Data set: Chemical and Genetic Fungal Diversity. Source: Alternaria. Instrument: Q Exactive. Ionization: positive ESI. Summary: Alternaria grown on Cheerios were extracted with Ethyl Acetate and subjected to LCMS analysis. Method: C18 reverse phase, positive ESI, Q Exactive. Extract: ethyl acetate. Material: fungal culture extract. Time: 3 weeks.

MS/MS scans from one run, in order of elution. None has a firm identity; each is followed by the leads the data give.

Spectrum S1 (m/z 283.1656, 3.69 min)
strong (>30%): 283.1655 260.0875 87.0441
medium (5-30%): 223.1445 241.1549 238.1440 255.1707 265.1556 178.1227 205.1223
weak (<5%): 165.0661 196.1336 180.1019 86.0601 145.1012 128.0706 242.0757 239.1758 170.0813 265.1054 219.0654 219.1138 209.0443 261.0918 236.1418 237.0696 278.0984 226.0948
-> Mass differences fit CO to 255.1707, C2H2O to 241.1549, CH3NO to 238.1440, C2H4O2 to 223.1445. Fragments with one fitting formula: 170.0813 C8H12NO3+, 145.1012 C11H13+, 128.0706 C6H10NO2+, 87.0441 C4H7O2+, 86.0601 C4H8NO+.

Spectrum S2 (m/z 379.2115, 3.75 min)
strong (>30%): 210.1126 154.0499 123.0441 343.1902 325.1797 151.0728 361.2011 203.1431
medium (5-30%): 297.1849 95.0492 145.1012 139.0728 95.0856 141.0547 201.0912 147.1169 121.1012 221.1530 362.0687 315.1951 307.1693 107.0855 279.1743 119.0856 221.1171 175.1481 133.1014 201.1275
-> C21H31O6+; most likely C21H30O6 as [M+H]+. No structure assigned. Confidence 0.80.
Annotated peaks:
  95.0492 C6H7O+
  95.0856 C7H11+
  107.0855 C8H11+
  119.0856 C9H11+
  123.0441 C7H7O2+
  133.1014 C10H13+
  141.0547 C7H9O3+
  145.1012 C11H13+
  147.1169 C11H15+
  175.1481 C13H19+
  201.0912 C13H13O2+
  201.1275 C14H17O+
  203.1431 C14H19O+
  221.1171 C13H17O3+
  221.1530 C14H21O2+
  279.1743 C20H23O+
  297.1849 C20H25O2+ (CH6O4 lost)
  307.1693 C21H23O2+ (H8O4 lost)
  315.1951 C20H27O3+ (CH2O2 + H2O lost)
  325.1797 C21H25O3+ (3 H2O lost)
  343.1902 C21H27O4+ (2 H2O lost)
  361.2011 C21H29O5+ (H2O lost)

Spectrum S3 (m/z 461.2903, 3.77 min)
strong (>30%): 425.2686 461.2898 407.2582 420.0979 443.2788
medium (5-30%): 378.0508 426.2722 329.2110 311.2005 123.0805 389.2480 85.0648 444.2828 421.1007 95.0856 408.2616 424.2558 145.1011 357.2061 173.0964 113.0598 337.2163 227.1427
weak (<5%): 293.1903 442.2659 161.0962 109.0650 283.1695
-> C27H41O6+; most likely C27H40O6 as [M+H]+. No structure assigned. Confidence 0.80.
Annotated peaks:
  85.0648 C5H9O+
  95.0856 C7H11+
  109.0650 C7H9O+
  113.0598 C6H9O2+
  123.0805 C8H11O+
  145.1011 C11H13+
  161.0962 C11H13O+
  173.0964 C12H13O+
  227.1427 C16H19O+
  283.1695 C19H23O2+
  311.2005 C21H27O2+
  329.2110 C21H29O3+
  357.2061 C22H29O4+
  389.2480 C27H33O2+ (H8O4 lost)
  407.2582 C27H35O3+ (3 H2O lost)
  425.2686 C27H37O4+ (2 H2O lost)
  443.2788 C27H39O5+ (H2O lost)
  461.2898 C27H41O6+ precursor
